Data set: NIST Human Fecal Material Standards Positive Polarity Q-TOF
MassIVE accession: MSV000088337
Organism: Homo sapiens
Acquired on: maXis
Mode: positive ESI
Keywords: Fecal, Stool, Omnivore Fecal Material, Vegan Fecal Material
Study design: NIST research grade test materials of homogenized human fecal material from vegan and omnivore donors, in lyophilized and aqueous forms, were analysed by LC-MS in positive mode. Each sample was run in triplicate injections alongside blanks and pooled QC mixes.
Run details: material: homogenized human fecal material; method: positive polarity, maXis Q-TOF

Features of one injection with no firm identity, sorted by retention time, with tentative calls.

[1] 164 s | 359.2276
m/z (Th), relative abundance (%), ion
200.138, 100, C9H18N3O2+ loss of C7H13NO3
86.096, 96, C5H12N+
120.080, 79, 
155.118, 75, C8H15N2O+
141.101, 58, C7H13N2O+
180.101, 49, C10H14NO2+ loss of C6H17N3O3
129.101, 46, C6H13N2O+
183.112, 44, C9H15N2O2+ loss of C7H16N2O3
229.153, 41, C11H21N2O3+ loss of C5H10N2O2
166.085, 38, C9H12NO2+ loss of C7H19N3O3
Assignment: [M+H]+ of C16H30N4O5; a weak lead is Asn-Ile-Leu, CCC(C)C(NC(=O)C(N)CC(N)=O)C(=O)NC(CC(C)C)C(=O)O or something close to it. Likely class: Polypeptides. This scan alone may not settle the call. Confidence 0.52.

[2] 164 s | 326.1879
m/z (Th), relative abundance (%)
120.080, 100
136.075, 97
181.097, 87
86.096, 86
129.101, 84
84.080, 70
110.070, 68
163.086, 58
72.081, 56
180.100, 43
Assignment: By mass alone: 86.096 C5H12N+, 84.080 C5H10N+, 72.081 C4H10N+. No formula scored well. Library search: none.

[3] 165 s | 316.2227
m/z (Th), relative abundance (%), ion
86.096, 100, C5H12N+
157.133, 72, C8H17N2O+ loss of C7H13NO3
120.079, 20, 
129.101, 16, C6H13N2O+ loss of C9H17NO3
110.070, 15, C5H8N3+
84.081, 12, C5H10N+
188.070, 9, 
185.127, 7, C9H17N2O2+ loss of C6H13NO2
158.135, 6, 
156.078, 5, 
Assignment: [M+H]+ of C15H29N3O4; a weak lead is Ala-Leu-Ile, CCC(C)C(NC(=O)C(CC(C)C)NC(=O)C(C)N)C(=O)O or something close to it. Confidence 0.50.

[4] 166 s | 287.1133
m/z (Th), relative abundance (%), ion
172.086, 100, C10H10N3+ loss of C4H5NO3
243.087, 97, 
287.114, 77, precursor
173.106, 62, C11H13N2+ loss of C3H2N2O3
216.076, 35, C11H10N3O2+ loss of C3H5NO
198.065, 34, C11H8N3O+ loss of C3H7NO2
244.105, 26, C13H14N3O2+ loss of HNCO
216.113, 18, C12H14N3O+ loss of C2HNO2
200.081, 17, C11H10N3O+ loss of C3H5NO2
198.102, 12, C12H12N3+ loss of C2H3NO3
Assignment: Likely 10-(2-hydroxyethyl)-7,8-dimethylbenzo[g]pteridine-2,4-dione, Cc1cc2nc3c(=O)[nH]c(=O)nc-3n(CCO)c2cc1C (C14H14N4O3, [M+H]+). Confidence 0.77.
Structure candidates for C14H14N4O3 [M+H]+, most likely first: 10-(2-hydroxyethyl)-7,8-dimethylbenzo[g]pteridine-2,4-dione, Cc1cc2nc3c(=O)[nH]c(=O)nc-3n(CCO)c2cc1C, p=0.77; not listed, p=0.23

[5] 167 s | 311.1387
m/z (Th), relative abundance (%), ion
130.064, 100, C9H8N+ loss of C9H11NO3
107.048, 74, C7H7O+
234.090, 67, C16H12NO+ loss of C2H7NO2
188.070, 60, C11H10NO2+ loss of C7H9NO
146.059, 36, C9H8NO+ loss of C9H11NO2
144.080, 18, C10H10N+ loss of C8H9NO3
235.095, 18, 
158.059, 12, C10H8NO+ loss of C8H11NO2
206.096, 12, C15H12N+ loss of C3H7NO3
120.080, 11, 
Assignment: [M+H]+ of C18H18N2O3; a weak lead is O=C(O)C(Cc1c[nH]c2ccccc12)NCc1ccc(O)cc1 or something close to it. Confidence 0.51.
Structure candidates for C18H18N2O3 [M+H]+, most likely first: O=C(O)C(Cc1c[nH]c2ccccc12)NCc1ccc(O)cc1, p=0.28; O=C(O)C(Cc1c[nH]c2ccccc12)NCc1ccccc1O, p=0.04; not listed, p=0.68

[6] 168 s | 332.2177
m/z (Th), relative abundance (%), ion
173.128, 100, C8H17N2O2+ loss of C7H13NO3
86.096, 47, C5H12N+
120.080, 18, 
128.106, 15, C7H14NO+
129.101, 8, C6H13N2O+
174.130, 7, 
84.080, 5, C5H10N+
132.100, 4, 
72.081, 3, 
110.069, 3, 
Assignment: [M+H]+ of C15H29N3O5; a weak lead is Ser-Ile-Leu, CCC(C)C(NC(=O)C(N)CO)C(=O)NC(CC(C)C)C(=O)O or something close to it. Likely class: Carboxylic acids and derivatives. Confidence 0.51.
Structure candidates for C15H29N3O5 [M+H]+, most likely first: Ser-Ile-Ile, CCC(C)C(NC(=O)C(NC(=O)C(N)CO)C(C)CC)C(=O)O, p=0.16; Ser-Ile-Leu, CCC(C)C(NC(=O)C(N)CO)C(=O)NC(CC(C)C)C(=O)O, p=0.10; Ser-Leu-Leu, CC(C)CC(NC(=O)C(CC(C)C)NC(=O)C(N)CO)C(=O)O, p=0.04; Ser-Leu-Ile, CCC(C)C(NC(=O)C(CC(C)C)NC(=O)C(N)CO)C(=O)O, p=0.04; not listed, p=0.66

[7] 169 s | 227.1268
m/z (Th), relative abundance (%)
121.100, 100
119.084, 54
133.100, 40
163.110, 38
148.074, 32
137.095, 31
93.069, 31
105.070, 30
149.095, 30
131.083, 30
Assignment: Losses from the precursor: CH2O2 + H2O to 163.110. By mass alone: 133.100 C10H13+, 121.100 C9H13+, 105.070 C8H9+, 93.069 C7H9+. No formula scored well. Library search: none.

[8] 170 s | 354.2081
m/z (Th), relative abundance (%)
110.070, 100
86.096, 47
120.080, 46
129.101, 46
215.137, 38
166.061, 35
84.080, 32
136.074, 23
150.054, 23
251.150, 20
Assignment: By mass alone: 86.096 C5H12N+, 84.080 C5H10N+. No formula scored well. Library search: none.

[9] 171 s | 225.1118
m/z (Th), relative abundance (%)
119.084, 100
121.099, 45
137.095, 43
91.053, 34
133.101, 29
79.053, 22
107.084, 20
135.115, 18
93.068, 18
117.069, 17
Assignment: Losses from the precursor: C5H8O4 to 93.068, C6H10O4 to 79.053. By mass alone: 133.101 C10H13+, 119.084 C9H11+, 117.069 C9H9+, 91.053 C7H7+. No formula scored well. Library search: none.

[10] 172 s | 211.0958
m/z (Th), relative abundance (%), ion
123.043, 100, C7H7O2+ loss of C4H8O2
149.058, 50, C9H9O2+ loss of C2H6O2
165.090, 11, C10H13O2+ loss of CH2O2
121.064, 11, C8H9O+ loss of C3H6O3
124.047, 8, 
150.061, 5, 
103.052, 4, 
81.069, 4, 
137.059, 4, 
193.085, 3, 
Assignment: [M+H]+ of C11H14O4; best candidate, uncertain: O=C(O)CCCCc1cc(O)cc(O)c1. Confidence 0.58.
Structure candidates for C11H14O4 [M+H]+, most likely first: O=C(O)CCCCc1cc(O)cc(O)c1, p=0.58; 5-34DiHydroxyPhenylValeric acid, O=C(O)CCCCc1ccc(O)c(O)c1, p=0.06; not listed, p=0.36

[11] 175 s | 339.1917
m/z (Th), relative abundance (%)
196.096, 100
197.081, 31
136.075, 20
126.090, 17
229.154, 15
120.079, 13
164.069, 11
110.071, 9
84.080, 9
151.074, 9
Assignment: By mass alone: 84.080 C5H10N+. Ranked ion formulas (unconfirmed): C17H27N2O5+ 0.50. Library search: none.

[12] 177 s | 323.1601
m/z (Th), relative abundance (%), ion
164.070, 100, C9H10NO2+ loss of C7H13NO3
136.075, 45, C8H10NO+ loss of C8H13NO4
124.074, 16, C7H10NO+ loss of C9H13NO4
182.080, 14, C9H12NO3+ loss of C7H11NO2
165.073, 7, 
120.080, 4, 
137.078, 3, 
126.090, 3, 
Assignment: Tentative composition C16H23N2O5+. Confidence 0.51.

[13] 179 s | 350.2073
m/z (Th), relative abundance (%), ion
120.080, 100, 
86.096, 51, C5H12N+
157.133, 26, C8H17N2O+ loss of C10H11NO3
110.070, 21, C5H8N3+
180.101, 16, C10H14NO2+ loss of C8H14N2O2
129.102, 16, C6H13N2O+
191.117, 15, C11H15N2O+ loss of C7H13NO3
166.086, 14, C9H12NO2+ loss of C9H16N2O2
84.080, 13, C5H10N+
149.058, 9, C9H9O2+
Assignment: [M+H]+ of C18H27N3O4; a weak lead is Ala-Phe-Leu, CC(C)CC(NC(=O)C(Cc1ccccc1)NC(=O)C(C)N)C(=O)O or something close to it. This scan alone may not settle the call. Confidence 0.50.
Structure candidates for C18H27N3O4 [M+H]+, most likely first: Ala-Phe-Leu, CC(C)CC(NC(=O)C(Cc1ccccc1)NC(=O)C(C)N)C(=O)O, p=0.08; Ala-Phe-Ile, CCC(C)C(NC(=O)C(Cc1ccccc1)NC(=O)C(C)N)C(=O)O, p=0.05; Ala-Leu-Phe, CC(C)CC(NC(=O)C(C)N)C(=O)NC(Cc1ccccc1)C(=O)O, p=0.03; Ala-Ile-Phe, CCC(C)C(NC(=O)C(C)N)C(=O)NC(Cc1ccccc1)C(=O)O, p=0.03; not listed, p=0.81

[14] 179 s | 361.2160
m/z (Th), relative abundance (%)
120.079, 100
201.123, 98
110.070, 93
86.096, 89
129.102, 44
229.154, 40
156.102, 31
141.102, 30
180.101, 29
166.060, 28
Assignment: Tentative composition C16H30N3O6+. What was isolated is the M+1 isotope of that ion. Confidence 0.62.

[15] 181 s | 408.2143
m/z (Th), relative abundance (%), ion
120.080, 100, 
136.075, 55, C8H10NO+
86.096, 52, C5H12N+
215.139, 34, C10H19N2O3+ loss of C10H11NO3
197.128, 27, C10H17N2O2+
166.086, 23, C9H12NO2+
231.113, 17, 
129.102, 16, C6H13N2O+
84.044, 14, C4H6NO+
249.123, 14, C13H17N2O3+ loss of C7H13NO3
Assignment: [M+H]+ of C20H29N3O6; a weak lead is Glu-Leu-Phe, CC(C)CC(NC(=O)C(N)CCC(=O)O)C(=O)NC(Cc1ccccc1)C(=O)O or something close to it. Likely class: Polypeptides. Confidence 0.59.
Structure candidates for C20H29N3O6 [M+H]+, most likely first: Glu-Leu-Phe, CC(C)CC(NC(=O)C(N)CCC(=O)O)C(=O)NC(Cc1ccccc1)C(=O)O, p=0.59; Glu-Ile-Phe, CCC(C)C(NC(=O)C(N)CCC(=O)O)C(=O)NC(Cc1ccccc1)C(=O)O, p=0.09; not listed, p=0.32

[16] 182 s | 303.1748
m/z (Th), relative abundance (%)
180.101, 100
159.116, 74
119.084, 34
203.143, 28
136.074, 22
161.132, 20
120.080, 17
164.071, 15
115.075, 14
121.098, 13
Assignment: By mass alone: 159.116 C12H15+, 119.084 C9H11+. Ranked ion formulas (unconfirmed): C14H27N2O3S+ 0.10. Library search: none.

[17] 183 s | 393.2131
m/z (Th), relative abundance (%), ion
120.080, 100, 
235.108, 34, 
175.086, 23, C10H11N2O+
86.096, 22, C5H12N+
130.063, 18, C9H8N+
200.138, 17, C9H18N3O2+ loss of C10H11NO3
155.117, 16, C8H15N2O+
201.123, 13, C9H17N2O3+ loss of C10H12N2O2
217.097, 13, C12H13N2O2+ loss of C7H16N2O3
166.086, 11, C9H12NO2+
Assignment: [M+H]+ of C19H28N4O5; a weak lead is Leu-Asn-Phe, CC(C)CC(N)C(=O)NC(CC(N)=O)C(=O)NC(Cc1ccccc1)C(=O)O or something close to it. Likely class: Polypeptides. Confidence 0.52.

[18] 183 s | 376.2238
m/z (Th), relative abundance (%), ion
172.114, 100, 
120.080, 100, 
86.096, 94, C5H12N+
217.136, 92, 
185.164, 37, C10H21N2O+ loss of C10H9NO3
180.100, 33, C10H14NO2+ loss of C10H16N2O2
104.052, 27, 
169.133, 21, C9H17N2O+
129.101, 20, C6H13N2O+
263.140, 19, 
Assignment: Tentative composition C20H30N3O4+. This spectrum alone may not be enough to confirm it. Confidence 0.54.

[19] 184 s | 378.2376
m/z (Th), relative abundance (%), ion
86.096, 100, C5H12N+
120.080, 83, 
185.164, 61, C10H21N2O+ loss of C10H11NO3
172.114, 58, 
217.136, 48, 
166.085, 22, C9H12NO2+
72.081, 19, C4H10N+
187.143, 15, C9H19N2O2+ loss of C11H13NO2
104.051, 14, 
221.128, 14, C12H17N2O2+ loss of C8H15NO2
Assignment: [M+H]+ of C20H31N3O4; a weak lead is Val-Leu-Phe, CC(C)CC(NC(=O)C(N)C(C)C)C(=O)NC(Cc1ccccc1)C(=O)O or something close to it. Likely class: Polypeptides. Confidence 0.51.

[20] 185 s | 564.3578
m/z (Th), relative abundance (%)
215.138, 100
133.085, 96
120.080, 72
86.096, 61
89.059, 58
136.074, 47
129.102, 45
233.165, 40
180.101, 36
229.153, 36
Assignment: Composition C24H54NO13+; not identified further. This scan alone may not settle the call.

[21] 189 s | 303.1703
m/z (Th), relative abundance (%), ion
180.101, 100, C10H14NO2+ loss of C7H9NO
261.102, 77, 
124.075, 25, C7H10NO+ loss of C10H13NO2
138.089, 22, C8H12NO+ loss of C9H11NO2
136.075, 19, C8H10NO+ loss of C9H13NO2
107.049, 18, C7H7O+ loss of C10H16N2O2
164.069, 16, C9H10NO2+ loss of C8H13NO
120.080, 15, 
84.081, 15, C5H10N+
181.103, 14, 
Assignment: Likely formula C17H22N2O3 ([M+H]+, ion C17H23N2O3+). This scan alone may not settle the call. Confidence 0.70.

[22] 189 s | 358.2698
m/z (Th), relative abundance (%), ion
86.096, 100, C5H12N+
199.180, 31, C11H23N2O+ loss of C7H13NO3
245.186, 11, 
87.100, 7, 
120.079, 6, 
180.101, 6, C10H14NO2+ loss of C8H22N2O2
110.070, 5, C5H8N3+
200.183, 5, 
132.101, 4, C6H14NO2+
126.090, 4, 
Assignment: Likely formula C18H35N3O4 ([M+H]+, ion C18H36N3O4+). Confidence 0.94.
Structure candidates for C18H35N3O4 [M+H]+, most likely first: Leu-leu-leu, CC(C)CC(N)C(=O)NC(CC(C)C)C(=O)NC(CC(C)C)C(=O)O, p=0.15; Ile-Ile-Ile, CCC(C)C(N)C(=O)NC(C(=O)NC(C(=O)O)C(C)CC)C(C)CC, p=0.04; not listed, p=0.81

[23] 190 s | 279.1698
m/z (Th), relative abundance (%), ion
86.096, 100, C5H12N+ loss of C10H11NO3
120.080, 68, 
180.100, 18, C10H14NO2+ loss of C5H9NO
166.085, 15, C9H12NO2+ loss of C6H11NO
69.070, 11, C5H9+
79.054, 9, C6H7+
134.095, 8, C9H12N+ loss of C6H11NO3
87.099, 8, 
121.082, 7, 
108.079, 6, C7H10N+ loss of C8H13NO3
Assignment: [M+H]+ of C15H22N2O3; a weak lead is H-Ile-Phe, CCC(C)C(N)C(=O)NC(Cc1ccccc1)C(=O)O or something close to it. Likely class: Carboxylic acids and derivatives. Confidence 0.55.
Structure candidates for C15H22N2O3 [M+H]+, most likely first: H-Ile-Phe, CCC(C)C(N)C(=O)NC(Cc1ccccc1)C(=O)O, p=0.55; H-Leu-Phe-OH, CC(C)CC(N)C(=O)NC(Cc1ccccc1)C(=O)O, p=0.25; not listed, p=0.20

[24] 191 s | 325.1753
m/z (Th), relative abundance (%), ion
164.070, 100, C9H10NO2+ loss of C7H15NO3
136.075, 47, C8H10NO+ loss of C8H15NO4
182.079, 17, C9H12NO3+ loss of C7H13NO2
165.073, 10, 
180.102, 8, C10H14NO2+ loss of C6H11NO3
120.079, 8, 
126.090, 5, C7H12NO+ loss of C9H13NO4
137.078, 5, 
84.082, 4, 
Assignment: Tentative composition C16H25N2O5+. This spectrum alone may not be enough to confirm it. Confidence 0.72.

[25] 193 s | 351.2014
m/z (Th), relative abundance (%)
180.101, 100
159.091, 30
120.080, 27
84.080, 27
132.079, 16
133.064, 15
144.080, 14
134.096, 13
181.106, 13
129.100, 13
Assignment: By mass alone: 144.080 C10H10N+, 134.096 C9H12N+, 132.079 C9H10N+, 84.080 C5H10N+. Ranked ion formulas (unconfirmed): C17H27N4O4+ 0.11. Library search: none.

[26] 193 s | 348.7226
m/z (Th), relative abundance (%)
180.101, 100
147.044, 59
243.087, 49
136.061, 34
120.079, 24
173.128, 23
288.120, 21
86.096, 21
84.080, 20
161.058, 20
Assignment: By mass alone: 86.096 C5H12N+, 84.080 C5H10N+. No formula scored well. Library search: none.

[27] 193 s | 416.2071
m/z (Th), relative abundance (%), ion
165.054, 100, C9H9O3+
207.064, 80, C11H11O4+
357.133, 67, C20H21O6+ loss of C3H9N
251.091, 51, C13H15O5+ loss of C10H15NO
107.048, 18, C7H7O+
121.028, 17, C7H5O2+
358.137, 16, 
211.075, 14, C14H11O2+
166.057, 11, 
239.069, 10, C15H11O3+ loss of C8H19NO3
Assignment: Tentative composition C23H30NO6+. Confidence 0.55.

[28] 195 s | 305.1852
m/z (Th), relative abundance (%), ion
180.101, 100, C10H14NO2+ loss of C7H11NO
138.091, 15, C8H12NO+ loss of C9H13NO2
259.085, 11, 
120.080, 10, 
124.074, 9, C7H10NO+ loss of C10H15NO2
181.104, 8, 
178.159, 8, C12H20N+ loss of C5H5NO3
126.090, 7, C7H12NO+ loss of C10H13NO2
121.087, 7, 
243.113, 6, 
Assignment: Composition C17H25N2O3+; not identified further. This scan alone may not settle the call. Confidence 0.94.

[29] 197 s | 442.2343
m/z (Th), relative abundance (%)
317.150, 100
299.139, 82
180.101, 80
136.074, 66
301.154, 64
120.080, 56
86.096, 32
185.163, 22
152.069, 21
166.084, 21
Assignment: By mass alone: 86.096 C5H12N+. Ranked ion formulas (unconfirmed): C24H32N3O5+ 0.40. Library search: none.

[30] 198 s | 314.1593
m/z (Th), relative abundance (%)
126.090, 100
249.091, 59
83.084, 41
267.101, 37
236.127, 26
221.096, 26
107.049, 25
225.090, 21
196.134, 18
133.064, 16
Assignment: By mass alone: 83.084 C6H11+. No formula scored well. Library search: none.

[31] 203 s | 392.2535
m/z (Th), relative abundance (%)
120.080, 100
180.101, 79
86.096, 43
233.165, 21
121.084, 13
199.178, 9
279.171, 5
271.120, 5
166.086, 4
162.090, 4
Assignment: By mass alone: 86.096 C5H12N+. Ranked ion formulas (unconfirmed): C21H34N3O4+ 0.39. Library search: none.

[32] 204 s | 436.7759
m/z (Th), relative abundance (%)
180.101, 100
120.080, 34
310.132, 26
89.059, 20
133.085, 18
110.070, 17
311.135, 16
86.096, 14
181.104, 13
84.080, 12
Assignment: By mass alone: 89.059 C4H9O2+, 86.096 C5H12N+, 84.080 C5H10N+. No formula scored well. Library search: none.

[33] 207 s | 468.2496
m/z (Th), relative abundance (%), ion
345.180, 100, C19H25N2O4+ loss of C7H9NO
344.173, 91, 
346.184, 17, 
285.159, 17, C17H21N2O2+ loss of C9H13NO3
343.165, 15, 
180.101, 11, C10H14NO2+
166.085, 11, C9H12NO2+
156.076, 11, C6H10N3O2+
468.250, 8, precursor
110.070, 7, C5H8N3+
Assignment: Tentative composition C26H34N3O5+. Confidence 0.78.

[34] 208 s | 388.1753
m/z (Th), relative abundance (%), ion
313.107, 100, 
133.064, 94, C9H9O+
177.054, 80, C10H9O3+
205.049, 41, C11H9O4+ loss of C10H17NO2
271.097, 40, C19H13NO+•
137.058, 30, C8H9O2+
120.081, 30, 
250.105, 24, C13H16NO4+ loss of C8H10O2
281.082, 23, 
355.117, 18, 
Assignment: Composition C21H26NO6+; not identified further. This scan alone may not settle the call. Confidence 0.93.
